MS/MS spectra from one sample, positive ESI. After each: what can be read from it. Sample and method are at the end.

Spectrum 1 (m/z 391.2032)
121.0651 4 C8H9O+
130.9745 4
149.0237 26
153.1323 4
154.9041 4
167.0345 5
233.0367 4 C12H10O3P+
251.0469 100 C12H12O4P+
298.9485 4
313.3914 4
What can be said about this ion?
[M+H]+ of C22H31O4P, probably Isodecyl diphenyl phosphate, CC(C)CCCCCCCOP(=O)(Oc1ccccc1)Oc1ccccc1. Class: Organic phosphoric acids and derivatives. Estimated probability 0.76. RT 1499 s.
Ranked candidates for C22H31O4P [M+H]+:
- 0.76 Isodecyl diphenyl phosphate, CC(C)CCCCCCCOP(=O)(Oc1ccccc1)Oc1ccccc1
- 0.05 3,7-dimethyloctyl diphenyl phosphate, CC(C)CCCC(C)CCOP(=O)(Oc1ccccc1)Oc1ccccc1
- 0.03 decyl diphenyl phosphate, CCCCCCCCCCOP(=O)(Oc1ccccc1)Oc1ccccc1
- 0.16 none of these

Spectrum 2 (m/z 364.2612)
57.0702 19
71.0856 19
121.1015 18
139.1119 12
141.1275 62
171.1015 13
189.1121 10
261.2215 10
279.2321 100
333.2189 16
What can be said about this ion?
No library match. Tentative formulas, best first: C18H39NO4P+ (score 0.11, explains 86%). Mass differences fit CH5N to 333.2189. Low-mass fragments fit 171.1015 C9H15O3+, 141.1275 C9H17O+, 139.1119 C9H15O+, 71.0856 C5H11+, 57.0702 C4H9+. RT 1503 s.

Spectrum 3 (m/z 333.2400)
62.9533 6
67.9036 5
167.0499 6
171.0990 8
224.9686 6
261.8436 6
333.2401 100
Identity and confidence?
The ion is C19H34NaO3+. Another ion of the same compound would help confirm this. RT 1519 s.

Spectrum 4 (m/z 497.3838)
57.0702 9 C4H9+
71.0856 9 C5H11+
95.0857 12 C7H11+
97.1014 25 C7H13+
107.0856 9 C8H11+
125.0964 43 C8H13O+
135.0807 9 C9H11O+
203.1281 33 C10H19O4+
217.1539 10
497.3842 100 C29H53O6+ precursor
Best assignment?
Best ion formula, uncertain: C29H53O6+. RT 1527 s.

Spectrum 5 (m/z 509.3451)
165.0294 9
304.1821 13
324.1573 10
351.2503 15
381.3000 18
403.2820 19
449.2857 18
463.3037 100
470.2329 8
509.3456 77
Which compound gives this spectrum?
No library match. Formula: undetermined. Mass differences fit C2H6O to 463.3037. Low-mass fragments fit 165.0294 C7H5N2O3+. RT 1540 s.

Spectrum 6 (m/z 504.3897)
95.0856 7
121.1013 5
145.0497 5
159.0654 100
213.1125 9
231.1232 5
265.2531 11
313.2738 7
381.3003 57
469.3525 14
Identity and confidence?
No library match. Tentative formulas, best first: C27H54NO7+ (score 0.36, explains 71%). Mass differences fit H2O + NH3 to 469.3525. Low-mass fragments fit 159.0654 C7H11O4+, 95.0856 C7H11+. RT 1540 s.

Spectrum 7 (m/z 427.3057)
95.0858 12 C7H11+
97.1013 14 C7H13+
115.0392 15 C5H7O3+
135.1171 12 C10H15+
145.0497 100 C6H9O4+
215.2535 18
215.2661 41
265.2528 17 C18H33O+
304.1598 15
367.2843 15 C22H39O4+ (loss of C2H4O2)
Annotation?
C24H43O6+; most likely C24H42O6 as [M+H]+. No structure assigned. A better scan would help confirm this. Estimated probability 0.87. RT 1545 s.

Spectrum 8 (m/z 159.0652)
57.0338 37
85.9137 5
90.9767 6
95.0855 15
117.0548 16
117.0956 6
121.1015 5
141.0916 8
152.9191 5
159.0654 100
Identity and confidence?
The ion is C7H11O4+. RT 1564 s.

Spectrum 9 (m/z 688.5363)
95.0856 8 C7H11+
216.9385 23
228.2327 28 C14H30NO+
266.2849 29 C18H36N+
284.2950 36 C18H38NO+
302.3062 11 C18H40NO2+
494.4559 7
494.4937 100 C32H64NO2+
512.5043 31 C32H66NO3+
670.5255 8 C38H72NO8+ (loss of H2O)
What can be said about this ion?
Likely alpha-glucuronyl ceramide, CCCCCCCCCCCCCCCC(O)C(COC1OC(C(=O)O)C(O)C(O)C1O)NC(=O)CCCCCCCCCCCCC or a close isomer (C38H73NO9, [M+H]+). Class: Sphingolipids. Estimated probability 0.73. RT 1580 s.
Ranked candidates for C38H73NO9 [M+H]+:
- 0.73 alpha-glucuronyl ceramide, CCCCCCCCCCCCCCCC(O)C(COC1OC(C(=O)O)C(O)C(O)C1O)NC(=O)CCCCCCCCCCCCC
- 0.27 none of these

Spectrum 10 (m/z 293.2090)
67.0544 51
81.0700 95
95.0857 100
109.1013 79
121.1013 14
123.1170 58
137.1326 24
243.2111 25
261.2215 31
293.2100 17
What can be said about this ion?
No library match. Formula: undetermined. Low-mass fragments fit 137.1326 C10H17+, 123.1170 C9H15+, 109.1013 C8H13+, 95.0857 C7H11+, 81.0700 C6H9+, 67.0544 C5H7+. RT 1584 s.

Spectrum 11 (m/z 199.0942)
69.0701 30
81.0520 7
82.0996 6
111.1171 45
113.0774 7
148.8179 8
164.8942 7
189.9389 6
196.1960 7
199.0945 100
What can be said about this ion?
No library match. Formula: undetermined. Low-mass fragments fit 69.0701 C5H9+. RT 1621 s.

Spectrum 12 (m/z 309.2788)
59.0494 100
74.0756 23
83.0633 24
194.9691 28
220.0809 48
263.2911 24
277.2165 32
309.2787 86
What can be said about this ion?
Best ion formula, uncertain: C20H37O2+. RT 1623 s.

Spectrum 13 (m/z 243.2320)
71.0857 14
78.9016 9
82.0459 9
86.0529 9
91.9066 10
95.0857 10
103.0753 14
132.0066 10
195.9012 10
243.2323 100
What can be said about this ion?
C15H31O2+; most likely C15H30O2 as [M+H]+. No structure assigned. RT 1624 s.

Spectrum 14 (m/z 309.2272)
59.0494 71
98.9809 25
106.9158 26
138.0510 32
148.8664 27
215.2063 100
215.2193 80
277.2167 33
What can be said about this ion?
Best ion formula, uncertain: C15H33O6+. A better scan would help confirm this. RT 1696 s.

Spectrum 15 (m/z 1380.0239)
199.9354 3
216.1961 13 C12H26NO2+
266.2844 16 C18H36N+
284.2950 20 C18H38NO+
287.3397 3
340.2827 3
464.4469 8 C30H58NO2+
482.4572 100 C30H60NO3+
500.4677 80 C30H62NO4+
672.5018 3
What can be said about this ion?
A weak lead: HexCer 31:1;O4, C37H71NO10, [2M+H]+. Another ion of the same compound would help confirm this. Estimated probability 0.60. RT 1715 s.

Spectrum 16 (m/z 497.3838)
57.0702 11 C4H9+
71.0857 8 C5H11+
95.0856 10 C7H11+
97.1013 19 C7H13+
107.0854 9 C8H11+
109.1014 8 C8H13+
125.0962 42 C8H13O+
135.0805 9 C9H11O+
203.1284 29 C10H19O4+
497.3847 100 C29H53O6+ precursor
What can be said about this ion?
Best ion formula, uncertain: C29H53O6+. RT 1721 s.

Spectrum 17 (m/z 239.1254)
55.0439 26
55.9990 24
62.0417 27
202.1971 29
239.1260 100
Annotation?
The ion is C11H20NaO4+. Another ion of the same compound would help confirm this. RT 1724 s.

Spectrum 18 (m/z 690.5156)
60.0447 4 C2H6NO+
95.0856 5 C7H11+
109.1012 4 C8H13+
216.1958 12 C12H26NO2+
219.0407 9
266.2848 23 C18H36N+
284.2956 23 C18H38NO+
464.4464 9 C30H58NO2+
482.4571 100 C30H60NO3+
500.4680 35 C30H62NO4+
Identity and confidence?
Probably HexCer 31:1;O4, C37H71NO10, as [M+H]+. Estimated probability 0.79. RT 1730 s.

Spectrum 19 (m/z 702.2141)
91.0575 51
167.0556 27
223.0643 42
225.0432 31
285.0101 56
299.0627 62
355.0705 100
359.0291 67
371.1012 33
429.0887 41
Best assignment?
Reads as siloxane background ion. Estimated probability 0.95. RT 1748 s.

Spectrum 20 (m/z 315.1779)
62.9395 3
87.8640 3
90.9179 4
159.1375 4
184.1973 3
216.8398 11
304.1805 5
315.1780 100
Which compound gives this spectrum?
Best ion formula, uncertain: C14H28NaO6+. RT 1763 s.

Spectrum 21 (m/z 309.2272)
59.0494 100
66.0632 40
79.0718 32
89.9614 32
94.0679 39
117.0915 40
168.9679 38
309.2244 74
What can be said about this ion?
[M+H]+ of C15H32O6, probably PPG (5), CC(O)COC(C)COC(C)COC(C)COC(C)CO. RT 1769 s.

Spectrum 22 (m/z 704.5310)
61.0588 7
104.9694 7
116.8950 7
244.2279 9 C14H30NO2+
254.2843 8 C17H36N+
266.2849 25 C18H36N+
284.2950 23 C18H38NO+
510.4888 100 C32H64NO3+
528.4973 32
571.6689 8
What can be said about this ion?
Tentatively Alpha-Galactouronosylceramide II, CCCCCCCCCCCCCCCC(O)C(COC1OC(C(=O)O)C(O)C(O)C1O)NC(=O)C(O)CCCCCCCCCCCC or a related isomer (C38H73NO10, [M+H]+). Estimated probability 0.63. RT 1769 s.
Ranked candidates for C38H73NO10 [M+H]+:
- 0.63 Alpha-Galactouronosylceramide II, CCCCCCCCCCCCCCCC(O)C(COC1OC(C(=O)O)C(O)C(O)C1O)NC(=O)C(O)CCCCCCCCCCCC
- 0.37 none of these

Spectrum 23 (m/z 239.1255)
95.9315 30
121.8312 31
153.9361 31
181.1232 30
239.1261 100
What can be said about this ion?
The ion is C11H20NaO4+. Another ion of the same compound would help confirm this. RT 1787 s.

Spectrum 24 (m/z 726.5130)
54.0115 4
117.0762 4
247.8702 4
277.7241 4
300.7278 5
313.9102 4
390.9048 4
400.3911 5 C26H51NNa+
550.4810 36 C32H65NNaO4+
726.5133 100 C38H73NNaO10+ precursor
Best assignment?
Tentatively Alpha-Galactouronosylceramide II, CCCCCCCCCCCCCCCC(O)C(COC1OC(C(=O)O)C(O)C(O)C1O)NC(=O)C(O)CCCCCCCCCCCC or a related isomer (C38H73NO10, [M+Na]+). Another ion of the same compound would help confirm this. Estimated probability 0.64. RT 1795 s.

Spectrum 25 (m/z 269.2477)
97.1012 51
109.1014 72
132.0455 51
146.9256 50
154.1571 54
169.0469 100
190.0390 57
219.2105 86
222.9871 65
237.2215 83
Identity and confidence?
Best ion formula, uncertain: C17H33O2+. RT 1806 s.

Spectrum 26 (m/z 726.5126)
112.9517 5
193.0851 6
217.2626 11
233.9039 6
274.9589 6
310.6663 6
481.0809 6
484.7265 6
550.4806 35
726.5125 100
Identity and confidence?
The ion is C38H73NNaO10+. Another ion of the same compound would help confirm this. RT 1816 s.

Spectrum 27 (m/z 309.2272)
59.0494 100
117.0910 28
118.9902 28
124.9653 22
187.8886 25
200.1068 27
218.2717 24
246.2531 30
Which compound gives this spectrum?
[M+H]+ of C15H32O6, probably PPG (5), CC(O)COC(C)COC(C)COC(C)COC(C)CO. RT 1826 s.

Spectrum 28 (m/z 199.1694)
56.9329 14
63.0320 15
69.0701 83 C5H9+
72.0280 17
83.0855 20 C6H11+
87.9793 15
105.9124 16
111.1169 100 C8H15+ (loss of C4H8O2)
158.1545 26
163.1122 22
What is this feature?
C12H23O2+; most likely C12H22O2 as [M+H]+. No structure assigned. A better scan would help confirm this. Estimated probability 0.90. RT 1841 s.

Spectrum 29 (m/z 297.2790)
69.0701 42 C5H9+
81.0700 31 C6H9+
83.0856 44 C6H11+
95.0856 42 C7H11+
97.1012 49 C7H13+
121.1013 55
135.1170 54 C10H15+
149.1327 41 C11H17+
247.2423 100 C18H31+ (loss of CH6O2)
265.2528 90 C18H33O+ (loss of CH4O)
What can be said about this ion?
C19H37O2+; most likely C19H36O2 as [M+H]+. No structure assigned. Estimated probability 0.83. RT 1843 s.

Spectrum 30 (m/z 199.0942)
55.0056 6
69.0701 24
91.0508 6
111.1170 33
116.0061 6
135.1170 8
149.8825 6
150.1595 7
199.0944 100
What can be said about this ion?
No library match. Formula: undetermined. Low-mass fragments fit 69.0701 C5H9+. RT 1888 s.

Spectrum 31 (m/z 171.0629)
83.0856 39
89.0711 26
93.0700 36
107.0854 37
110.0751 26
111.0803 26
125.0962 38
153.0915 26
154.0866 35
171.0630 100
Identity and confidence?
Best ion formula, uncertain: C6H12NaO4+. The call may need more than this one scan. RT 1890 s.

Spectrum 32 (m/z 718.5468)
60.0447 4
95.0857 5 C7H11+
244.2276 12 C14H30NO2+
254.2847 5 C17H36N+
266.2844 22 C18H36N+
284.2950 30 C18H38NO+
302.3061 3
492.4781 8 C32H62NO2+
510.4886 100 C32H64NO3+
528.4991 38 C32H66NO4+
Identity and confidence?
C39H76NO10+; most likely C39H75NO10 as [M+H]+. No structure assigned. Estimated probability 0.93. RT 1938 s.
Ranked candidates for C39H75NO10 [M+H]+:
- 0.16 CCCCCCCCCCCCCCCC(O)C(COC1OC(C(=O)OC)C(O)C(O)C1O)NC(=O)C(O)CCCCCCCCCCCC
- 0.84 none of these

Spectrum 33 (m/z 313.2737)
71.0856 13 C5H11+
71.9651 7
85.1014 9 C6H13+
95.0856 13 C7H11+
223.1829 7
267.7058 7
304.1811 13
313.2738 100 C19H37O3+ precursor
Annotation?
Best ion formula, uncertain: C19H37O3+. Estimated probability 0.75. RT 1975 s.

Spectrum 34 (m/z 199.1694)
65.8992 13
69.0700 57 C5H9+
89.8936 14
111.1168 100 C8H15+ (loss of C4H8O2)
137.1398 15
What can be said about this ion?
C12H23O2+; most likely C12H22O2 as [M+H]+. No structure assigned. Estimated probability 0.90. RT 1978 s.
Ranked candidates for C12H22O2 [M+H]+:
- 0.35 1-Octen-3-yl butyrate, C=CC(CCCCC)OC(=O)CCC
- 0.65 none of these

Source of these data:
Source given for the study: environmental samples
Study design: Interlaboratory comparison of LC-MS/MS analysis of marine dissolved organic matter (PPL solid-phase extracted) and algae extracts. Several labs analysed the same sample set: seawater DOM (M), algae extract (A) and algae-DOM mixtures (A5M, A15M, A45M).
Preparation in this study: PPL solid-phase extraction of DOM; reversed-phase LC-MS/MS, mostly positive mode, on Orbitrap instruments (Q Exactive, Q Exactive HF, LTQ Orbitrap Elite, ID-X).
Run details: extract: PPL solid-phase extraction; material: algae extract; method: laboratory 24
Title: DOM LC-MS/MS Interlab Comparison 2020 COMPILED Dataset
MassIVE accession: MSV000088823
